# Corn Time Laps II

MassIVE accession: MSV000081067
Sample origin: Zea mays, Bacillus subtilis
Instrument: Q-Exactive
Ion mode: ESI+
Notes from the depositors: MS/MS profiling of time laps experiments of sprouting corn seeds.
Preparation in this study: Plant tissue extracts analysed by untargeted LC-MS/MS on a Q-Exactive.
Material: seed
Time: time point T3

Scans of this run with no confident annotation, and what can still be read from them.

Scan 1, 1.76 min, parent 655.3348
dominant, 50-100%: 655.3345 [C34H47N4O9+ precursor] | major, 20-50%: 265.0858 [C17H13O3+] | minor, 5-20%: 119.0493 [C8H7O+],120.0570 [C8H8O+•],148.0394 [C8H6NO2+],155.1180 [C8H15N2O+],229.2023 [C11H25N4O+],251.0703 [C16H11O3+],464.2541 [C27H34N3O4+],493.2812 [C28H37N4O4+] | trace, 0-5%: 100.0757 [C5H10NO+],112.1120 [C7H14N+],116.0706 [C5H10NO2+],166.0498 [C8H8NO3+],253.0860 [C16H13O3+],322.1440 [C20H20NO3+],419.1966 [C25H27N2O4+],626.3084 [C33H44N3O9+ (CH3N lost)]
Call: Likely formula C34H46N4O9 ([M+H]+, ion C34H47N4O9+). Confidence 0.89.

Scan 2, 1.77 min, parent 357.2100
dominant, 50-100%: 116.0707 [C5H10NO2+],196.1446 [C10H18N3O+],197.1286 [C10H17N2O2+],214.1552 [C10H20N3O2+] | major, 20-50%: 86.0965 [C5H12N+],224.1396 [C11H18N3O2+],242.1500 [C11H20N3O3+] | minor, 5-20%: 83.0605 [C4H7N2+],84.0445 [C4H6NO+],101.0710 [C4H9N2O+],129.0659 [C5H9N2O2+],130.0863 [C6H12NO2+],141.0659 [C6H9N2O2+],169.1337 [C9H17N2O+],194.0449 [C9H8NO4+],225.1236 [C11H17N2O3+],339.2032 [C16H27N4O4+ (H2O lost)] | trace, 0-5%: 152.1069
Call: Likely formula C16H28N4O5 ([M+H]+, ion C16H29N4O5+). Confidence 0.73.

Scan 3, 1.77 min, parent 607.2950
dominant, 50-100%: 607.2956 [C27H44N4NaO10+ precursor] | major, 20-50%: 386.1689 [C18H25N3NaO5+],445.2424 [C21H34N4NaO5+],487.2530 | minor, 5-20%: 138.0526 [C5H9NNaO2+],332.1583 [C15H23N3NaO4+],348.1899,390.2008,571.2749 | trace, 0-5%: 229.1548 [C11H21N2O3+],235.1056 [C10H16N2NaO3+],289.1154,308.1569 [C13H23N3NaO4+],322.1732 [C14H25N3NaO4+],428.2159 [C21H31N3NaO5+],457.2421,510.2413 [C22H37N3NaO9+ (C5H7NO lost)],589.2860 [C27H42N4NaO9+ (H2O lost)]
Call: Likely formula C27H44N4O10 ([M+Na]+, ion C27H44N4NaO10+). This ion alone may not settle the call. Confidence 0.80.

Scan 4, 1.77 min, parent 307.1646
dominant, 50-100%: 84.0809 [C5H10N+] | minor, 5-20%: 146.0602 [C9H8NO+],307.1650 [C16H23N2O4+ precursor] | trace, 0-5%: 174.0550
Call: Best ion formula, uncertain: C16H23N2O4+. Confidence 0.53.
Candidates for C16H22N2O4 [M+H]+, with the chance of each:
  0.13 COC(=O)C(Cc1ccc(O)cc1)NC(=O)C1CCCN1C
  0.87 other

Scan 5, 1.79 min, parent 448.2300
dominant, 50-100%: 221.1287 [C12H17N2O2+],249.1235,269.1494 [C13H21N2O4+] | major, 20-50%: 116.0706 [C5H10NO2+],251.1390 [C13H19N2O3+],364.1871 [C18H26N3O5+ (CH8O4 lost)] | minor, 5-20%: 85.0398 [C3H5N2O+],86.0966 [C5H12N+],108.0444 [C6H6NO+],143.1180 [C7H15N2O+],174.0763 [C7H12NO4+],244.1292 [C10H18N3O4+],279.1337,287.1598 [C13H23N2O5+],297.1441 [C14H21N2O5+],394.1976 [C19H28N3O6+ (3 H2O lost)] | trace, 0-5%: 212.1284,315.1548 [C14H23N2O6+]
Call: Likely formula C19H33N3O9 ([M+H]+, ion C19H34N3O9+). Confidence 0.80.
Candidates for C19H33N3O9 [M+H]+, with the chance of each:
  0.12 CC(C)CC(NC(=O)CNCC(=O)C(O)C(O)C(O)CO)C(=O)N1CCCC1C(=O)O (in silico)
  0.05 CCC(C)C(NC(=O)CNCC(=O)C(O)C(O)C(O)CO)C(=O)N1CCCC1C(=O)O (in silico)
  0.83 other

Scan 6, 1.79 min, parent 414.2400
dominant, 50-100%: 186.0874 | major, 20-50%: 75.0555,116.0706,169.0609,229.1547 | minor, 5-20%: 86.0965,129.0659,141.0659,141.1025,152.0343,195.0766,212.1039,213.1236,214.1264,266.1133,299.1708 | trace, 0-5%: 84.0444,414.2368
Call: Likely formula C19H32N4O6 ([M+H]+, ion C19H33N4O6+). What was isolated is the M+1 isotope of that ion. Confidence 0.74.

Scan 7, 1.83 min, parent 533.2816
dominant, 50-100%: 194.1177 [C11H16NO2+],230.1388 [C11H20NO4+],258.1448 [C11H20N3O4+],261.1595 [C15H21N2O2+],449.2399,479.2504 [C23H35N4O7+ (3 H2O lost)] | major, 20-50%: 161.0922 [C6H13N2O3+],164.1072 [C10H14NO+],212.1283 [C11H18NO3+],291.1699 [C16H23N2O3+],309.1803 [C16H25N2O4+],497.2607 [C23H37N4O8+ (2 H2O lost)] | minor, 5-20%: 144.0656 [C6H10NO3+],152.0706 [C8H10NO2+],241.1184 [C11H17N2O4+],289.1543 [C16H21N2O3+],312.1547 [C14H22N3O5+],371.2292 [C17H31N4O5+]
Call: Likely formula C23H40N4O10 ([M+H]+, ion C23H41N4O10+). Confidence 0.88.

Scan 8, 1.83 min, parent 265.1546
dominant, 50-100%: 120.0809 [C8H10N+],166.0864 [C9H12NO2+ (C5H9NO lost)] | major, 20-50%: 265.1547 [C14H21N2O3+ precursor] | minor, 5-20%: 177.0547 [C10H9O3+ (C4H12N2 lost)],196.0610 | trace, 0-5%: 86.0965,103.0543,116.0706 [C5H10NO2+],117.0741,118.0651,121.0841,149.0600,166.0501,219.1496 [C13H19N2O+ (CH2O2 lost)],221.1656,224.0557
Call: Tentatively 2-(5-aminopentanoylamino)-3-phenylpropanoic acid, NCCCCC(=O)NC(Cc1ccccc1)C(=O)O or a related isomer (C14H20N2O3, [M+H]+). Likely class: Carboxylic acids and derivatives. Confidence 0.51.
Candidates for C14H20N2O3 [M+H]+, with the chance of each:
  0.24 2-(5-aminopentanoylamino)-3-phenylpropanoic acid, NCCCCC(=O)NC(Cc1ccccc1)C(=O)O
  0.11 2-(4-aminopentanoylamino)-3-phenylpropanoic acid, CC(N)CCC(=O)NC(Cc1ccccc1)C(=O)O
  0.04 2-[(4-amino-2-methylbutanoyl)amino]-3-phenylpropanoic acid, CC(CCN)C(=O)NC(Cc1ccccc1)C(=O)O
  0.61 other

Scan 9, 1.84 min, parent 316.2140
dominant, 50-100%: 102.0914 [C5H12NO+],316.2119 [C16H30NO5+ precursor] | major, 20-50%: 116.0707 [C5H10NO2+],123.1169 [C9H15+] | minor, 5-20%: 81.0700 [C6H9+],86.0965 [C5H12N+],173.1286 | trace, 0-5%: 84.0809,115.0390 [C5H7O3+],128.1070 [C7H14NO+],154.0865,184.1699,201.1235
Call: Best ion formula, uncertain: C16H30NO5+. A better scan would help confirm this. Confidence 0.73.
Candidates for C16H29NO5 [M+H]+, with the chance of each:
  0.22 COC(=O)CCC(=O)OCCN1C(C)(C)CC(O)CC1(C)C
  0.78 other

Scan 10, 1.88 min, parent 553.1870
dominant, 50-100%: 166.0499 [C8H8NO3+],194.0448 [C9H8NO4+] | major, 20-50%: 212.0555 [C9H10NO5+] | minor, 5-20%: 85.0285 [C4H5O2+] | trace, 0-5%: 95.0491,97.0284,110.0600,123.0440,127.0390,138.0549,145.0496 [C6H9O4+]
Call: Tentatively DIBOA dihexose, COc1ccc2c(c1)OC(OC1OC(CO)C(O)C(OC3OC(CO)C(O)C(O)C3O)C1O)C(=O)N2O or a related isomer (C21H29NO15, [M+NH4]+). Likely class: Benzoxazines. Confidence 0.53.
Candidates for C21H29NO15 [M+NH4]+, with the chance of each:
  0.26 DIBOA dihexose, COc1ccc2c(c1)OC(OC1OC(CO)C(O)C(OC3OC(CO)C(O)C(O)C3O)C1O)C(=O)N2O
  0.13 COc1ccc2c(c1)OC(OC1OC(CO)C(O)C(O)C1O)C(=O)N2OC1OC(CO)C(O)C(O)C1O
  0.05 COc1ccc2c(c1)OC(OC1OC(COC3OC(CO)C(O)C(O)C3O)C(O)C(O)C1O)C(=O)N2O (in silico)
  0.03 COc1ccc2c(c1)OC(OC1OC(CO)C(OC3OC(CO)C(O)C(O)C3O)C(O)C1O)C(=O)N2O (in silico)
  0.03 DIMBOA + O-Hex-Hex, COc1ccc2c(c1)OC(OC1OC(CO)C(O)C(O)C1OC1OC(CO)C(O)C(O)C1O)C(=O)N2O (in silico)
  0.50 other

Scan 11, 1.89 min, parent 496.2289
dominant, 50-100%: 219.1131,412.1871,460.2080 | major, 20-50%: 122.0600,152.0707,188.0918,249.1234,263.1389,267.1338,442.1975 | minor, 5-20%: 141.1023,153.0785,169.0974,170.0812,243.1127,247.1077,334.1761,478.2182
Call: Precursor loses 2 H2O to 460.2080, 3 H2O to 442.1975. Ranked ion formulas (unconfirmed): C23H34N3O9+ 0.24.

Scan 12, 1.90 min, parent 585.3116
dominant, 50-100%: 213.1235 [C10H17N2O3+],230.1389 [C11H20NO4+],291.1699 [C16H23N2O3+],309.1803 [C16H25N2O4+],310.1756 [C15H24N3O4+],531.2817 [C27H39N4O7+ (3 H2O lost)],549.2921 [C27H41N4O8+ (2 H2O lost)] | major, 20-50%: 98.0601 [C5H8NO+],102.0914 [C5H12NO+],126.0550 [C6H8NO2+],194.1176 [C11H16NO2+],212.1283 [C11H18NO3+],261.1596 [C15H21N2O2+],319.1651 [C17H23N2O4+],355.1866 [C17H27N2O6+],501.2724 | minor, 5-20%: 164.1071 [C10H14NO+],248.1492 [C11H22NO5+]
Call: Likely formula C27H44N4O10 ([M+H]+, ion C27H45N4O10+). Confidence 0.88.
Candidates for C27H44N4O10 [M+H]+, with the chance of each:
  0.11 CC(C)CC(NCC(=O)C(O)C(O)C(O)CO)C(=O)N1CCCC1C(=O)N1CCCC1C(=O)N1CCCC1C(=O)O (in silico)
  0.03 CCC(C)C(NCC(=O)C(O)C(O)C(O)CO)C(=O)N1CCCC1C(=O)N1CCCC1C(=O)N1CCCC1C(=O)O (in silico)
  0.86 other

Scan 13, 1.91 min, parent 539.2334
dominant, 50-100%: 343.1292 [C18H19N2O5+],455.1929 | major, 20-50%: 263.1389 [C14H19N2O3+],301.1178 [C16H17N2O4+],323.1968 [C17H27N2O4+],503.2119 [C24H31N4O8+ (2 H2O lost)] | minor, 5-20%: 86.0966 [C5H12N+],120.0809 [C8H10N+],164.1068 [C10H14NO+],178.0493 [C9H8NO3+],194.0452 [C9H8NO4+],195.0763 [C9H11N2O3+],213.1236 [C10H17N2O3+],311.1827 [C12H27N2O7+],353.2068 [C18H29N2O5+],360.1557 [C18H22N3O5+],438.1671 [C23H24N3O6+],486.1874 [C24H28N3O8+ (2 H2O + NH3 lost)]
Call: Best ion formula, uncertain: C24H35N4O10+. Confidence 0.56.
Candidates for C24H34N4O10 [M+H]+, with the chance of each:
  0.11 NC(=O)CC(NCC(=O)C(O)C(O)C(O)CO)C(=O)N1CCCC1C(=O)NC(Cc1ccccc1)C(=O)O (in silico)
  0.89 other

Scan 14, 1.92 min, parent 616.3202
dominant, 50-100%: 213.1235 [C10H17N2O3+],532.2762,562.2878 [C27H40N5O8+ (3 H2O lost)],580.2982 [C27H42N5O9+ (2 H2O lost)] | major, 20-50%: 86.0965 [C5H12N+],116.0706 [C5H10NO2+],164.1073 [C10H14NO+],194.1177 [C11H16NO2+],226.1189 [C10H16N3O3+],229.1551 [C11H21N2O3+],230.1389,261.1595 [C15H21N2O2+],291.1697 [C16H23N2O3+],598.3084 [C27H44N5O10+ (H2O lost)],616.3168 [C27H46N5O11+ precursor] | minor, 5-20%: 212.1281 [C11H18NO3+],309.1798 [C16H25N2O4+],447.2245 [C21H35O10+]
Call: Best ion formula, uncertain: C27H46N5O11+. Confidence 0.67.
Candidates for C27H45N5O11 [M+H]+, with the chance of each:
  0.11 CC(C)CC(NCC(=O)C(O)C(O)C(O)CO)C(=O)NC(CCC(N)=O)C(=O)N1CCCC1C(=O)N1CCCC1C(=O)O (in silico)
  0.89 other

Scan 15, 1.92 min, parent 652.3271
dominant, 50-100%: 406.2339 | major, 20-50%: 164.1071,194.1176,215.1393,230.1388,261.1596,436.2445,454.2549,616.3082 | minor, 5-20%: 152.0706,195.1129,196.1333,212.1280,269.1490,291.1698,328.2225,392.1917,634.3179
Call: Precursor loses 2 H2O to 616.3082, C12H20O10 to 328.2225. Ranked ion formulas (unconfirmed): C28H50N3O14+ 0.08.
